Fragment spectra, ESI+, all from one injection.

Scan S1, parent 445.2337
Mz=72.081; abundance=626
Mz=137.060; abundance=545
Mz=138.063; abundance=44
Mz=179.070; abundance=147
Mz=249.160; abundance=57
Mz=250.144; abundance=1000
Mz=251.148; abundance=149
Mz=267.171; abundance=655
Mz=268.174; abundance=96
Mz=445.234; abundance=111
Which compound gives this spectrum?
[M+H]+ of C24H32N2O6; best candidate, uncertain: JBIR-94, COc1cc(CCC(=O)NCCCCNC(=O)CCc2ccc(O)c(OC)c2)ccc1O. Likely class: Phenols. Estimated probability 0.70. Eluted at 177 s.
Ranked candidates for C24H32N2O6 [M+H]+: JBIR-94, COc1cc(CCC(=O)NCCCCNC(=O)CCc2ccc(O)c(OC)c2)ccc1O (0.70); none of these (0.30)
Assigned peaks: 445.234 precursor; 267.171 C14H23N2O3+; 250.144 C14H20NO3+; 249.160 C14H21N2O2+; 179.070 C10H11O3+; 137.060 C8H9O2+; 72.081 C4H10N+

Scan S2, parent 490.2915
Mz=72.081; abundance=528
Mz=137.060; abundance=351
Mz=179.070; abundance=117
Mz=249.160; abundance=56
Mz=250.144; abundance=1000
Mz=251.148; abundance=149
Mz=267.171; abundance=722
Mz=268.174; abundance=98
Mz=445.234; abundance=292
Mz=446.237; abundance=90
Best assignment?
Best ion formula, uncertain: C26H40N3O6+. Estimated probability 0.55. Eluted at 177 s.
Assigned peaks: 445.234 C24H33N2O6+ (C2H7N lost); 267.171 C14H23N2O3+; 250.144 C14H20NO3+; 249.160 C14H21N2O2+; 179.070 C10H11O3+; 137.060 C8H9O2+; 72.081 C4H10N+

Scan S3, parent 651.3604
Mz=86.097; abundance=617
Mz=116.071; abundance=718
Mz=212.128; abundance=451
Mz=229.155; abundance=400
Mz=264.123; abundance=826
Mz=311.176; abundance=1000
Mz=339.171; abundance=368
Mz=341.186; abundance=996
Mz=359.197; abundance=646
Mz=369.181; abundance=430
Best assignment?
Best ion formula, uncertain: C32H51N4O10+. Estimated probability 0.64. Eluted at 177 s.
Assigned peaks: 369.181 C21H25N2O4+; 359.197 C20H27N2O4+; 341.186 C20H25N2O3+; 339.171 C20H23N2O3+; 311.176 C19H23N2O2+; 264.123 C14H18NO4+; 229.155 C11H21N2O3+; 212.128 C11H18NO3+; 116.071 C5H10NO2+; 86.097 C5H12N+

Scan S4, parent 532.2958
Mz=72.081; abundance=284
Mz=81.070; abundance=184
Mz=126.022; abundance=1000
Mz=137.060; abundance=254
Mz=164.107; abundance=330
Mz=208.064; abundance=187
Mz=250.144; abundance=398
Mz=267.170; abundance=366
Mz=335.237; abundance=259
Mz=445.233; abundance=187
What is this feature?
C26H46NO8S+; most likely C26H45NO8S as [M+H]+. No structure assigned. Likely class: Steroids and steroid derivatives. A better scan would help confirm this. Estimated probability 0.85. Eluted at 178 s.
Ranked candidates for C26H45NO8S [M+H]+: CC(CCC(=O)NCCS(=O)(=O)O)C1CCC2(O)C3C(O)CC4CC(O)CC(O)C4(C)C3CCC12C (0.04); CC(CCC(=O)NCCS(=O)(=O)O)C1CCC2C3C(O)C(O)C4CC(O)CCC4(C)C3CC(O)C12C (in silico) (0.03); CC(CCC(=O)NCCS(=O)(=O)O)C1C(O)CC2C3C(O)C(O)C4CC(O)CCC4(C)C3CCC21C (in silico) (0.03); none of these (0.90)
Assigned peaks: 335.237 C24H31O+; 250.144 C14H20NO3+; 208.064 C7H14NO4S+; 164.107 C10H14NO+; 137.060 C8H9O2+; 126.022 C2H8NO3S+; 81.070 C6H9+; 72.081 C4H10N+

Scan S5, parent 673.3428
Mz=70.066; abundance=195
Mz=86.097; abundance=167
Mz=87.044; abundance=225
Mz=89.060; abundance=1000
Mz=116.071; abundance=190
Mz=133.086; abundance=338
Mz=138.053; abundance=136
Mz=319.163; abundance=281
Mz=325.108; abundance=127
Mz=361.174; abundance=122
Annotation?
C32H50N4NaO10+; most likely C32H50N4O10 as [M+Na]+. No structure assigned. This ion alone may not settle the call. Estimated probability 0.82. Eluted at 178 s.
Assigned peaks: 361.174 C17H26N2NaO5+; 319.163 C15H24N2NaO4+; 138.053 C5H9NNaO2+; 133.086 C6H13O3+; 116.071 C5H10NO2+; 89.060 C4H9O2+; 87.044 C4H7O2+; 86.097 C5H12N+; 70.066 C4H8N+

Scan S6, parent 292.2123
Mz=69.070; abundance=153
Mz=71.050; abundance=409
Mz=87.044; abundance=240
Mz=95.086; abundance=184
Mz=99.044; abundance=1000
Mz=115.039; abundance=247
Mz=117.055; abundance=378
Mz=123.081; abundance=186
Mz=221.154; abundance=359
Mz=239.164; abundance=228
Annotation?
Tentatively the lipid FA 14:1;O3 (C14H26O5, [M+NH4]+). Estimated probability 0.72. Eluted at 179 s.
Assigned peaks: 239.164 C14H23O3+ (2 H2O + NH3 lost); 221.154 C14H21O2+ (H9NO3 lost); 123.081 C8H11O+; 117.055 C5H9O3+; 115.039 C5H7O3+; 99.044 C5H7O2+; 95.086 C7H11+; 87.044 C4H7O2+; 71.050 C4H7O+; 69.070 C5H9+

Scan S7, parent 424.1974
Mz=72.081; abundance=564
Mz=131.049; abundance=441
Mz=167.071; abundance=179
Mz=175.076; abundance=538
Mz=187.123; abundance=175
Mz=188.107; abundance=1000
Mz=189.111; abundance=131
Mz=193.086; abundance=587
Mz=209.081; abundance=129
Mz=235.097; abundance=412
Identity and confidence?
Best ion formula, uncertain: C21H30NO8+. A better scan would help confirm this. Estimated probability 0.74. Eluted at 179 s.
Assigned peaks: 235.097 C13H15O4+; 209.081 C11H13O4+; 193.086 C11H13O3+; 188.107 C12H14NO+; 175.076 C11H11O2+; 167.071 C9H11O3+; 131.049 C9H7O+

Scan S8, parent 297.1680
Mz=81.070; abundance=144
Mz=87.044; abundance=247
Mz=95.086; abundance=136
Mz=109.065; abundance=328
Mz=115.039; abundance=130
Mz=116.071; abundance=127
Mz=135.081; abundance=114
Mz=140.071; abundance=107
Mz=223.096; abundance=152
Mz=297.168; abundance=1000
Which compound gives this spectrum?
Tentatively the lipid FA 14:1;O3 (C14H26O5, [M+Na]+). This ion alone may not settle the call. Estimated probability 0.66. Eluted at 180 s.
Assigned peaks: 297.168 precursor; 135.081 C9H11O+; 115.039 C5H7O3+; 109.065 C7H9O+; 95.086 C7H11+; 87.044 C4H7O2+; 81.070 C6H9+

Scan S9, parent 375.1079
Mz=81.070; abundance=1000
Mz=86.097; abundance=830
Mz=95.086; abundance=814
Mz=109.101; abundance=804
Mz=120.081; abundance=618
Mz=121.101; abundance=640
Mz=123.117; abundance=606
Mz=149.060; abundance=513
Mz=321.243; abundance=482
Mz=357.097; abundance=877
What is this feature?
Neutral losses: H2O to 357.097. Low-mass fragments fit 123.117 C9H15+, 121.101 C9H13+, 120.081 C8H10N+, 109.101 C8H13+, 95.086 C7H11+, 86.097 C5H12N+, 81.070 C6H9+. Possible markers: 120.081 (phenylalanine immonium), 86.097 (leucine or isoleucine immonium). Eluted at 180 s.

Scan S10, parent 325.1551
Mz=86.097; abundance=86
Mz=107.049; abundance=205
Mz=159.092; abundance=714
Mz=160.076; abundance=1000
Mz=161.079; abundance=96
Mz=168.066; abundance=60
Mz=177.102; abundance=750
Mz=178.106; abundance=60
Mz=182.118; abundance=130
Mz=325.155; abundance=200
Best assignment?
[M+H]+ of C19H20N2O3; best candidate, uncertain: O=C(CCc1ccc(O)cc1)NCCc1c[nH]c2ccc(O)cc12. Likely class: Indoles and derivatives. Estimated probability 0.55. Eluted at 180 s.
Ranked candidates for C19H20N2O3 [M+H]+: O=C(CCc1ccc(O)cc1)NCCc1c[nH]c2ccc(O)cc12 (0.55); none of these (0.45)
Assigned peaks: 325.155 precursor; 182.118 C10H16NO2+; 177.102 C10H13N2O+; 168.066 C8H10NO3+; 160.076 C10H10NO+; 159.092 C10H11N2+; 107.049 C7H7O+; 86.097 C5H12N+

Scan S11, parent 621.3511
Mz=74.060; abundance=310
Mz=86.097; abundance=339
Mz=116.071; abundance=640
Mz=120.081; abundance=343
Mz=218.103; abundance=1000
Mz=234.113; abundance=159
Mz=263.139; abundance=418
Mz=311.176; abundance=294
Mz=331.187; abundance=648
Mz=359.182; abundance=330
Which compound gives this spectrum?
Low-mass fragments fit 120.081 C8H10N+, 116.071 C5H10NO2+, 86.097 C5H12N+, 74.060 C3H8NO+. Possible markers: 120.081 (phenylalanine immonium), 86.097 (leucine or isoleucine immonium). Eluted at 181 s.

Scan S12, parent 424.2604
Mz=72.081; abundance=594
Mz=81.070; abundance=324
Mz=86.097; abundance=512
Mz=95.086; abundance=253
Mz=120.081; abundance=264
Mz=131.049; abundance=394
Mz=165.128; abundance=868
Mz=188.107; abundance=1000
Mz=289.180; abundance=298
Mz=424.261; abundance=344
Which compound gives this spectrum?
C25H34N3O3+; most likely C25H33N3O3 as [M+H]+. No structure assigned. A better scan would help confirm this. Estimated probability 0.87. Eluted at 181 s.
Assigned peaks: 424.261 precursor; 289.180 C18H25O3+; 188.107 C12H14NO+; 165.128 C11H17O+; 131.049 C9H7O+; 120.081 C8H10N+; 95.086 C7H11+; 86.097 C5H12N+; 81.070 C6H9+; 72.081 C4H10N+

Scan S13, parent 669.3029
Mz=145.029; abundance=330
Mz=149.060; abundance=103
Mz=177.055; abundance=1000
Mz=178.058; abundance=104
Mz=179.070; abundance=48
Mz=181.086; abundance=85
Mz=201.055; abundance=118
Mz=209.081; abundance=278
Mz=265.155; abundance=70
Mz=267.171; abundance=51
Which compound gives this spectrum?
Best ion formula, uncertain: C35H45N2O11+. Estimated probability 0.78. Eluted at 182 s.
Assigned peaks: 267.171 C14H23N2O3+; 265.155 C14H21N2O3+; 209.081 C11H13O4+; 201.055 C12H9O3+; 181.086 C10H13O3+; 179.070 C10H11O3+; 177.055 C10H9O3+; 149.060 C9H9O2+; 145.029 C9H5O2+

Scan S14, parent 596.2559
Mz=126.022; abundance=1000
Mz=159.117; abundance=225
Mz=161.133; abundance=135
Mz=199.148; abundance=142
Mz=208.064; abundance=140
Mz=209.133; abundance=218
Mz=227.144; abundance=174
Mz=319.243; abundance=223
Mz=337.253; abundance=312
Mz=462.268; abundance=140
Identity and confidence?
Tentatively 3-Sulfocholyltaurine, CC(CCC(=O)NCCS(=O)(=O)O)C1CCC2C3C(O)CC4CC(OS(=O)(=O)O)CCC4(C)C3CC(O)C12C or a related isomer (C26H45NO10S2, [M+H]+). Likely class: Steroids and steroid derivatives. Estimated probability 0.51. Eluted at 182 s.
Ranked candidates for C26H45NO10S2 [M+H]+: CC(CCC(=O)NCCS(=O)(=O)O)C1CCC2C3C(OS(=O)(=O)O)CC4CC(O)CCC4(C)C3CC(O)C12C (0.10); 3-Sulfocholyltaurine, CC(CCC(=O)NCCS(=O)(=O)O)C1CCC2C3C(O)CC4CC(OS(=O)(=O)O)CCC4(C)C3CC(O)C12C (0.07); none of these (0.83)
Assigned peaks: 337.253 C24H33O+; 319.243 C24H31+; 227.144 C16H19O+; 209.133 C16H17+; 208.064 C7H14NO4S+; 199.148 C15H19+; 161.133 C12H17+; 159.117 C12H15+; 126.022 C2H8NO3S+

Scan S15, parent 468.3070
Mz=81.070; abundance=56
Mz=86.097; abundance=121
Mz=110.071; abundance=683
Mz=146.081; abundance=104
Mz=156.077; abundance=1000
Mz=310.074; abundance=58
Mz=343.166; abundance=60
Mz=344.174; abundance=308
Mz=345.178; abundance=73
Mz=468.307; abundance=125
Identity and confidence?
C24H42N3O6+; most likely C24H41N3O6 as [M+H]+. No structure assigned. A better scan would help confirm this. Estimated probability 0.72. Eluted at 183 s.
Assigned peaks: 468.307 precursor; 156.077 C6H10N3O2+; 146.081 C6H12NO3+; 110.071 C5H8N3+; 86.097 C5H12N+; 81.070 C6H9+

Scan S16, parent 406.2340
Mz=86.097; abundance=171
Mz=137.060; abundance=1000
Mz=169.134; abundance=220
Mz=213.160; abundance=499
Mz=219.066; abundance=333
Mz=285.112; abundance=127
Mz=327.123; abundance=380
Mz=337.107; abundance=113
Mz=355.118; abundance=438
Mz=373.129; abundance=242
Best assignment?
C21H32N3O5+; most likely C21H31N3O5 as [M+H]+. No structure assigned. A better scan would help confirm this. Estimated probability 0.72. Eluted at 183 s.
Assigned peaks: 219.066 C12H11O4+; 213.160 C11H21N2O2+; 169.134 C9H17N2O+; 137.060 C8H9O2+; 86.097 C5H12N+

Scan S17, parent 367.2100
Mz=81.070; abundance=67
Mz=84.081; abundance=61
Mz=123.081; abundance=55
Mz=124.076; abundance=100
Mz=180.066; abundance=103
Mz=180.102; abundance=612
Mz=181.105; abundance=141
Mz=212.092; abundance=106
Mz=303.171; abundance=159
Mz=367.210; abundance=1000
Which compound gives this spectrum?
Best ion formula, uncertain: C18H32NaO6+. This ion alone may not settle the call. Eluted at 183 s.

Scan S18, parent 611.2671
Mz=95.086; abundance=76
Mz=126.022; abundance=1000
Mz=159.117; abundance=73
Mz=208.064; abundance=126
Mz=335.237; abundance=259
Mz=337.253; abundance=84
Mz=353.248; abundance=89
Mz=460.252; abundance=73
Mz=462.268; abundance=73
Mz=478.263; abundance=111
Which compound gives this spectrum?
C26H47N2O10S2+; most likely C26H43NO10S2 as [M+NH4]+. No structure assigned. Estimated probability 0.79. Eluted at 183 s.
Ranked candidates for C26H43NO10S2 [M+NH4]+: CC(CCC(=O)NCCS(=O)(=O)O)C1CCC2C3C(O)C=C4CC(OS(=O)(=O)O)CCC4(C)C3CC(O)C12C (0.14); CC(CCC(=O)NCCS(=O)(=O)O)C1CCC2C3C(OS(=O)(=O)O)CC4CC(=O)CCC4(C)C3CC(O)C12C (in silico) (0.06); CC(CCC(=O)NCCS(=O)(=O)O)C1CCC2C3C(O)CC4CC(=O)CCC4(C)C3CC(OS(=O)(=O)O)C12C (in silico) (0.03); none of these (0.77)
Assigned peaks: 208.064 C7H14NO4S+; 159.117 C12H15+; 126.022 C2H8NO3S+; 95.086 C7H11+

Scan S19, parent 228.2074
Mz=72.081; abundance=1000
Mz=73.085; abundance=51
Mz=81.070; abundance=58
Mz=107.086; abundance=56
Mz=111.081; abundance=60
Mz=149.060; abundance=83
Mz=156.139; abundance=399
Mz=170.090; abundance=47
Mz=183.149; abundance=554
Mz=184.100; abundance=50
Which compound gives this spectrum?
Best ion formula, uncertain: C12H26N3O+. A better scan would help confirm this. Estimated probability 0.90. Eluted at 184 s.
Assigned peaks: 183.149 C10H19N2O+ (C2H7N lost); 156.139 C9H18NO+ (C3H8N2 lost); 111.081 C7H11O+; 107.086 C8H11+; 81.070 C6H9+; 72.081 C4H10N+

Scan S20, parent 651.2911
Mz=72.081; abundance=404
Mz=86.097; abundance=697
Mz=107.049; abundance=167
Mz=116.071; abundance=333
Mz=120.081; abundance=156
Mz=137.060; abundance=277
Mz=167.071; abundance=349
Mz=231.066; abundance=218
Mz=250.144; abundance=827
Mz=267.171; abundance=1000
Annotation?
Best ion formula, uncertain: C35H43N2O10+. This ion alone may not settle the call. Estimated probability 0.57. Eluted at 186 s.
Assigned peaks: 267.171 C14H23N2O3+; 250.144 C14H20NO3+; 231.066 C13H11O4+; 167.071 C9H11O3+; 137.060 C8H9O2+; 120.081 C8H10N+; 116.071 C5H10NO2+; 107.049 C7H7O+; 86.097 C5H12N+; 72.081 C4H10N+

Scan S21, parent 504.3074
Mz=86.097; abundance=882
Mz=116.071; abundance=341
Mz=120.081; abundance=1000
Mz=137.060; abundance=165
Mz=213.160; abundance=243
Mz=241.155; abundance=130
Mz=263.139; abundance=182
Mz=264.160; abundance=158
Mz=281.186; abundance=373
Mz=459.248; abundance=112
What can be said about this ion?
Best ion formula, uncertain: C23H48NNaO7P+. This spectrum alone may not be enough to confirm it. Estimated probability 0.60. Eluted at 186 s.
Assigned peaks: 459.248 C21H41NaO7P+ (C2H7N lost); 264.160 C15H22NO3+; 263.139 C10H25NaO4P+; 137.060 C8H9O2+; 120.081 C8H10N+; 116.071 C5H10NO2+; 86.097 C5H12N+

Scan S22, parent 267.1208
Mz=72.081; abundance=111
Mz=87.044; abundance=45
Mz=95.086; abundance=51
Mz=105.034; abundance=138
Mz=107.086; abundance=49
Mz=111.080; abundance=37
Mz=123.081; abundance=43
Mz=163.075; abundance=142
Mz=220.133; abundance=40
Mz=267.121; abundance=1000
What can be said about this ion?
Low-mass fragments fit 123.081 C8H11O+, 111.080 C7H11O+, 107.086 C8H11+, 95.086 C7H11+, 87.044 C4H7O2+, 72.081 C4H10N+. Eluted at 187 s.

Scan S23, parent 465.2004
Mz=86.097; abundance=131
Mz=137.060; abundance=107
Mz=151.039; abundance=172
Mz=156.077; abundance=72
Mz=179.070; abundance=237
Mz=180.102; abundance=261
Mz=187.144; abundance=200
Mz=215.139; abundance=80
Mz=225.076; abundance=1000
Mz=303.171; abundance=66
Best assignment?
C24H30N2NaO6+; most likely C24H30N2O6 as [M+Na]+. No structure assigned. Likely class: Cinnamic acids and derivatives. This ion alone may not settle the call. Estimated probability 0.88. Eluted at 187 s.
Assigned peaks: 303.171 C17H23N2O3+; 225.076 C11H13O5+; 215.139 C10H19N2O3+; 187.144 C9H19N2O2+; 180.102 C10H14NO2+; 179.070 C10H11O3+; 151.039 C8H7O3+; 137.060 C8H9O2+; 86.097 C5H12N+

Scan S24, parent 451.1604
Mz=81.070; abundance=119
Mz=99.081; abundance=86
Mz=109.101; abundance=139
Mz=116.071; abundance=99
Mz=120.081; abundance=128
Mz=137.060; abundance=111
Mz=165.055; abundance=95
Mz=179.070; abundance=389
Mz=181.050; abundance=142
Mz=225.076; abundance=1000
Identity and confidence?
Low-mass fragments fit 137.060 C8H9O2+, 120.081 C8H10N+, 116.071 C5H10NO2+, 109.101 C8H13+, 99.081 C6H11O+, 81.070 C6H9+. Eluted at 187 s.

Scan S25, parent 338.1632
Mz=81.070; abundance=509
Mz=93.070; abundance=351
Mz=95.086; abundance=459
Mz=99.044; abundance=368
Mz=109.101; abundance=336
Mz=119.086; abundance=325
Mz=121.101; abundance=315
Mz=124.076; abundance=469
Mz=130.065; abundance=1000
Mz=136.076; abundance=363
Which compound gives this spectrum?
Tentative formulas, best first: C17H25ClN3O2+ (100% of fragment height); C14H28NO6S+ (91% of fragment height). Low-mass fragments fit 136.076 C8H10NO+, 130.065 C9H8N+, 124.076 C7H10NO+, 121.101 C9H13+, 119.086 C9H11+, 109.101 C8H13+, 99.044 C5H7O2+, 95.086 C7H11+, 93.070 C7H9+, 81.070 C6H9+. Possible markers: 136.076 (tyrosine immonium), 130.065 (indole methylene). Eluted at 188 s.

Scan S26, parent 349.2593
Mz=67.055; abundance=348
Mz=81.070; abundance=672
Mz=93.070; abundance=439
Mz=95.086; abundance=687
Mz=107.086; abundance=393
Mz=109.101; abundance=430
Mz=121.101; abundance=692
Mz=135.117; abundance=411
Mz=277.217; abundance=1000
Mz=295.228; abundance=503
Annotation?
Neutral losses: 3 H2O to 295.228. Low-mass fragments fit 135.117 C10H15+, 121.101 C9H13+, 109.101 C8H13+, 107.086 C8H11+, 95.086 C7H11+, 93.070 C7H9+, 81.070 C6H9+, 67.055 C5H7+. Eluted at 189 s.

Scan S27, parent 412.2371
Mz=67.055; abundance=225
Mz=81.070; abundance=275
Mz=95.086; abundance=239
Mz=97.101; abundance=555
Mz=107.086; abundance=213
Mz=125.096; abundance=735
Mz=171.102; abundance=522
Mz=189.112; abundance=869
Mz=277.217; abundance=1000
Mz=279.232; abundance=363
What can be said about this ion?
Best ion formula, uncertain: C18H38NO7S+. Estimated probability 0.72. Eluted at 189 s.
Assigned peaks: 189.112 C9H17O4+; 171.102 C9H15O3+; 125.096 C8H13O+; 107.086 C8H11+; 97.101 C7H13+; 95.086 C7H11+; 81.070 C6H9+; 67.055 C5H7+

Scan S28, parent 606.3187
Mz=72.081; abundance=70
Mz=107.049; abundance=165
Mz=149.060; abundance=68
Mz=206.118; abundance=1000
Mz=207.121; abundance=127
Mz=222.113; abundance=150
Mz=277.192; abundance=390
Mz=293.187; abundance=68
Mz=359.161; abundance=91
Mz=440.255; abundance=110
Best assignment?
Best ion formula, uncertain: C34H44N3O7+. Estimated probability 0.62. Eluted at 190 s.
Ranked candidates for C34H43N3O7 [M+H]+: O=C(CCc1ccc(O)cc1)NCCCCN(CCCNC(=O)CCc1ccc(O)cc1)C(=O)CCc1ccc(O)c(O)c1 (in silico) (0.06); O=C(CCc1ccc(O)c(O)c1)NCCCCN(CCCNC(=O)CCc1ccc(O)cc1)C(=O)CCc1ccc(O)cc1 (in silico) (0.04); none of these (0.90)
Assigned peaks: 440.255 C25H34N3O4+; 359.161 C19H23N2O5+; 293.187 C16H25N2O3+; 277.192 C16H25N2O2+; 222.113 C12H16NO3+; 206.118 C12H16NO2+; 149.060 C9H9O2+; 107.049 C7H7O+; 72.081 C4H10N+

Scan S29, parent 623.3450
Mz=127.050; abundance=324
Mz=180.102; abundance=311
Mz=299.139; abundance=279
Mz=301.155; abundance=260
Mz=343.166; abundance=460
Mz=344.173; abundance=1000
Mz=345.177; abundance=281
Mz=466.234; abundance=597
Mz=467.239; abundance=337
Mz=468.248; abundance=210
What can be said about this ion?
Best ion formula, uncertain: C34H47N4O7+. Estimated probability 0.63. Eluted at 190 s.
Assigned peaks: 466.234 C26H32N3O5+; 344.173 C19H24N2O4+•; 343.166 C19H23N2O4+; 301.155 C17H21N2O3+; 299.139 C17H19N2O3+; 180.102 C10H14NO2+; 127.050 C5H7N2O2+

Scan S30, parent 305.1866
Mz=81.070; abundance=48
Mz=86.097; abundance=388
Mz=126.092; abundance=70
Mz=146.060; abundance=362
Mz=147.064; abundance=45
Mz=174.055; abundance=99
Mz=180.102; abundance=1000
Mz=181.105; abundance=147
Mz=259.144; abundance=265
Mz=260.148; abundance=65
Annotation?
Tentative formulas, best first: C17H25N2O3+ (86% of fragment height). Neutral losses: C2H6O to 259.144. Low-mass fragments fit 126.092 C7H12NO+, 86.097 C5H12N+. Possible markers: 86.097 (leucine or isoleucine immonium). Eluted at 191 s.

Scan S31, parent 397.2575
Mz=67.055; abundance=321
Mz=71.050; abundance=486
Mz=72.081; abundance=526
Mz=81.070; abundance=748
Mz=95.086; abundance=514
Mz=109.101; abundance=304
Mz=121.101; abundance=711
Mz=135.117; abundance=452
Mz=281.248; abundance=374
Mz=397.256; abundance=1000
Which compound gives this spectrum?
Low-mass fragments fit 135.117 C10H15+, 121.101 C9H13+, 109.101 C8H13+, 95.086 C7H11+, 81.070 C6H9+, 72.081 C4H10N+, 71.050 C4H7O+, 67.055 C5H7+. Eluted at 191 s.

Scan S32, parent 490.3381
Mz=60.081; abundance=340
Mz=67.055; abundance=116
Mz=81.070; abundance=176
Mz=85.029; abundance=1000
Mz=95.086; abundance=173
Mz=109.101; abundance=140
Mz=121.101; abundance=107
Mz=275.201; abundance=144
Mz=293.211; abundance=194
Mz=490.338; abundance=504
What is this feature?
Tentatively the lipid CAR 18:1;O4 (C25H47NO8, [M+H]+). Estimated probability 0.88. Eluted at 191 s.
Assigned peaks: 490.338 precursor; 121.101 C9H13+; 109.101 C8H13+; 95.086 C7H11+; 85.029 C4H5O2+; 81.070 C6H9+; 67.055 C5H7+; 60.081 C3H10N+

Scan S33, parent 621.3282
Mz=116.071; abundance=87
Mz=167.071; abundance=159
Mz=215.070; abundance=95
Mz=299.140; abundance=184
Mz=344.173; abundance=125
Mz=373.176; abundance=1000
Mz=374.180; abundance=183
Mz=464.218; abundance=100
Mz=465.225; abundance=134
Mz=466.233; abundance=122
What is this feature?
Best ion formula, uncertain: C34H45N4O7+. A better scan would help confirm this. Estimated probability 0.73. Eluted at 192 s.
Assigned peaks: 465.225 C26H31N3O5+•; 464.218 C26H30N3O5+; 373.176 C20H25N2O5+; 344.173 C19H24N2O4+•; 299.140 C17H19N2O3+; 215.070 C13H11O3+; 167.071 C9H11O3+; 116.071 C5H10NO2+

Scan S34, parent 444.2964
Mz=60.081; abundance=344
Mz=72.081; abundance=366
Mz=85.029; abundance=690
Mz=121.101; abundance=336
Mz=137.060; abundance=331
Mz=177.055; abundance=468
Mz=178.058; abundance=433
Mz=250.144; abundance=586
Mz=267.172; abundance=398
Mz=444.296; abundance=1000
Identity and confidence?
C23H42NO7+; most likely C23H41NO7 as [M+H]+. No structure assigned. A better scan would help confirm this. Estimated probability 0.71. Eluted at 192 s.
Assigned peaks: 444.296 precursor; 177.055 C10H9O3+; 137.060 C8H9O2+; 121.101 C9H13+; 85.029 C4H5O2+; 72.081 C4H10N+; 60.081 C3H10N+

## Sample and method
Organism or sample type: Mus musculus
MS platform: Q Exactive
Method: C18 positive mode DDA Q Exactive
Material: feces
Title: Maternal Infant Mouse Antibiotics
Keywords: antibiotics, milk
